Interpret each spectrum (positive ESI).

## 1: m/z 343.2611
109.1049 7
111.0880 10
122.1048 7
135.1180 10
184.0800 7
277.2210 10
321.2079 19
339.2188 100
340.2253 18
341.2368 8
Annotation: By mass alone: 135.1180 C10H15+. Eluted at 7.4 min.

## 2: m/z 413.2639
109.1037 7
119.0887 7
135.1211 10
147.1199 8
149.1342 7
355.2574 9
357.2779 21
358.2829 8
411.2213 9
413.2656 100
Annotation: C24H38NaO4+; most likely C24H38O4 as [M+Na]+. No structure assigned. Eluted at 6.3 min.

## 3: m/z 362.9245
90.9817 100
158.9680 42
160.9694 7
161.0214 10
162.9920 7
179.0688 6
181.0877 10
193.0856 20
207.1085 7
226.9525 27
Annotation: Likely inorganic or metal-containing ion. Eluted at 12.6 min.

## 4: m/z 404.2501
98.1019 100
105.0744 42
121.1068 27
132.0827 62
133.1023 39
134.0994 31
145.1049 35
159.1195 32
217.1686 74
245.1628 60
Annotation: By mass alone: 133.1023 C10H13+. Eluted at 4.5 min.

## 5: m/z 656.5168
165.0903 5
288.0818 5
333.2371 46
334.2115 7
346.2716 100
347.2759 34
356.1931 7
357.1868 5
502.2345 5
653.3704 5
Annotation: Tentative formulas, best first: C36H70N3O7+, score 0.17. Eluted at 7.5 min.

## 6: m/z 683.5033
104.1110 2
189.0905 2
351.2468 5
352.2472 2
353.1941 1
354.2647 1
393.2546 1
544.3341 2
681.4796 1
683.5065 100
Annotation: Unassigned. Eluted at 6.8 min.

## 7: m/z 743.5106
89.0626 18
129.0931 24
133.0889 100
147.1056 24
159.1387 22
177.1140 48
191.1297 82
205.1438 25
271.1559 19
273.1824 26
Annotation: Unknown. Eluted at 9.5 min.

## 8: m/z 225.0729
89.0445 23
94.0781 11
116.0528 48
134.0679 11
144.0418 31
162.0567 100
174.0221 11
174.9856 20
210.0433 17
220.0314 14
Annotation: Not annotated. Eluted at 2.9 min.

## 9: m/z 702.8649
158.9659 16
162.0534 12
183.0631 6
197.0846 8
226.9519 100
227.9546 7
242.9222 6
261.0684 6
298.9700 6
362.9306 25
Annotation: Likely salt cluster ion: C10O10F15Na6+. Eluted at 12.5 min.

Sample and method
Sample origin: Mus musculus
Acquired on: maXis 4G
Extract: methanol-water (7:3)
Material: feces
Time: time point 3
Treatment: vehicle
Dataset: Bile acids gavage experiment
